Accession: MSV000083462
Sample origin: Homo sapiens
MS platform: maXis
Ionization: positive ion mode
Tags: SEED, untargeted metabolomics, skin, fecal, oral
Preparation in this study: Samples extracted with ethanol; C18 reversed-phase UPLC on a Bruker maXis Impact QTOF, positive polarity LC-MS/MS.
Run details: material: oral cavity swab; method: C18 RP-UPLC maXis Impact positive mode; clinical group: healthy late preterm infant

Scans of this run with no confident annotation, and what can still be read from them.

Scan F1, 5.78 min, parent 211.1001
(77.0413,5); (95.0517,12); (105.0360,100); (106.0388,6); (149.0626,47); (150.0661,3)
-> Formula candidates: C8H19O4S+ (69% of fragment height). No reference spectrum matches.

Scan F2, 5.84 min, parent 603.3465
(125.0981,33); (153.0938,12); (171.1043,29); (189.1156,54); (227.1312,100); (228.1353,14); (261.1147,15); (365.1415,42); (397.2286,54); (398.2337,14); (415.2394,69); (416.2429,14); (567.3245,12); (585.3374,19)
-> Mass differences fit H2O to 585.3374, 2 H2O to 567.3245. Main product ions: 365.1415 C15H25O10+, 261.1147 C15H17O4+, 125.0981 C8H13O+. Ion formula probably C30H51O12+. Much of the strong signal is not assigned to this ion.

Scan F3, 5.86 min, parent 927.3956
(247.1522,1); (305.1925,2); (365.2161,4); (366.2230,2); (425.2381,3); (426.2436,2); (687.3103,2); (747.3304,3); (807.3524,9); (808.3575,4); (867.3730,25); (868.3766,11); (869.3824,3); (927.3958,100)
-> Mass differences fit C2H4O2 to 867.3730, C6H12O6 to 747.3304. Formula: undetermined. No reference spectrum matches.

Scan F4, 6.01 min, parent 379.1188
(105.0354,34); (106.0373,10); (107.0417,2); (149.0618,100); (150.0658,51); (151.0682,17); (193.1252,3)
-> Assigned ions: 149.0618 C9H9O2+, 105.0354 C7H5O+. Ion formula probably C20H20NaO6+.

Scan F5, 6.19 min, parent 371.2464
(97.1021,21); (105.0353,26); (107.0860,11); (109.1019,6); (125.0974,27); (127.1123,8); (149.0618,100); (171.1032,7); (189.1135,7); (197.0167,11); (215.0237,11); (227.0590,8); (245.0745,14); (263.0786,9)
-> Low-mass fragments fit 109.1019 C8H13+, 97.1021 C7H13+. Formula: undetermined. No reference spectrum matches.

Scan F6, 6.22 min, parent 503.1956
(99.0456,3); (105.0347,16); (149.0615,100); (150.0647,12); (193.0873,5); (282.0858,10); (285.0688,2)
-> C26H31O10+; most likely C26H30O10 as [M+H]+. No structure assigned. This scan alone may not settle the call.
Structure candidates for C26H30O10 [M+H]+, most likely first: O=C(CCC(=O)OCCOCCOC(=O)c1ccccc1)OCCOCCOC(=O)c1ccccc1 (in silico) 11%; not listed 89%

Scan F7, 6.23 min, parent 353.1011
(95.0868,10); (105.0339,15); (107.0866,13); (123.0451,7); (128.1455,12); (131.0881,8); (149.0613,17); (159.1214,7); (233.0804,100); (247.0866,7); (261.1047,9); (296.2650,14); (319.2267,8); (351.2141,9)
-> C18H18NaO6+; most likely C18H18O6 as [M+Na]+. No structure assigned. This scan alone may not settle the call.
Structure candidates for C18H18O6 [M+Na]+, most likely first: O=C(OCCOCCOC(=O)c1ccccc1O)c1ccccc1 (in silico) 18%; not listed 82%

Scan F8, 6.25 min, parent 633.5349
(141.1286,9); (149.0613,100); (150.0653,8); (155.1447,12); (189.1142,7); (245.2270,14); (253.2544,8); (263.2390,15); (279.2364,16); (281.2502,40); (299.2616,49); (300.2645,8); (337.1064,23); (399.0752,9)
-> Ion formula probably C36H73O8+. This scan alone may not settle the call.

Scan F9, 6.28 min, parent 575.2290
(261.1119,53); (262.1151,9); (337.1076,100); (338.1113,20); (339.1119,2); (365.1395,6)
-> Ion formula probably C31H36NaO9+.

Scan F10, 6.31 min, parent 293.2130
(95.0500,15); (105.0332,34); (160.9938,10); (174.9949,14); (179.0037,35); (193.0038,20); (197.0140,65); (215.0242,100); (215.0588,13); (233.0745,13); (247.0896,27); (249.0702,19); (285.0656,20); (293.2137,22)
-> Ion formula probably C18H29O3+. This scan alone may not settle the call. Much of the strong signal is not assigned to this ion.

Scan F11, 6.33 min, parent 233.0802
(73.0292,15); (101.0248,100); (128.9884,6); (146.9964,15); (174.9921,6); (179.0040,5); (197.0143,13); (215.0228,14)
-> Likely 2-(2-Hydroxyethoxy)ethyl benzoate, O=C(OCCOCCO)c1ccccc1 (C11H14O4, [M+Na]+). This ion alone may not settle the call.

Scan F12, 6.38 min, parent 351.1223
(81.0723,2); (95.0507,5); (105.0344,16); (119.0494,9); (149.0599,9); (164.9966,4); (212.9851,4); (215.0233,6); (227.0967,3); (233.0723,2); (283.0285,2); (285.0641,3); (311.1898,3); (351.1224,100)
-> The ion is C21H19O5+. This scan alone may not settle the call.

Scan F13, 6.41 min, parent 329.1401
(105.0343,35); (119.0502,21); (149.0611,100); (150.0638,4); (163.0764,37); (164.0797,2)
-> Fragment formulas: 163.0764 C10H11O2+, 149.0611 C9H9O2+, 105.0343 C7H5O+. Tentatively 2-(2-benzoyloxyethoxy)ethyl 4-methylbenzoate, Cc1ccc(C(=O)OCCOCCOC(=O)c2ccccc2)cc1 (C19H20O5, [M+H]+).
Structure candidates for C19H20O5 [M+H]+, most likely first: 2-(2-benzoyloxyethoxy)ethyl 4-methylbenzoate, Cc1ccc(C(=O)OCCOCCOC(=O)c2ccccc2)cc1 61%; not listed 39%

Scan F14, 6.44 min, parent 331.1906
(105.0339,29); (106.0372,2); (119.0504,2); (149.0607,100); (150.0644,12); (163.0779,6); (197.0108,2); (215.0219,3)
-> Tentatively 2-(2-heptoxyethoxy)ethyl benzoate, CCCCCCCOCCOCCOC(=O)c1ccccc1 (C18H28O4, [M+Na]+).
Structure candidates for C18H28O4 [M+Na]+, most likely first: 2-(2-heptoxyethoxy)ethyl benzoate, CCCCCCCOCCOCCOC(=O)c1ccccc1 58%; not listed 42%

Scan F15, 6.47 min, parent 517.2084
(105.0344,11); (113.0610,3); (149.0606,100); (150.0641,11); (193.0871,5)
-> Fragments: 193.0871 C11H13O3+, 149.0606 C9H9O2+, 105.0344 C7H5O+. Ion formula probably C27H33O10+.
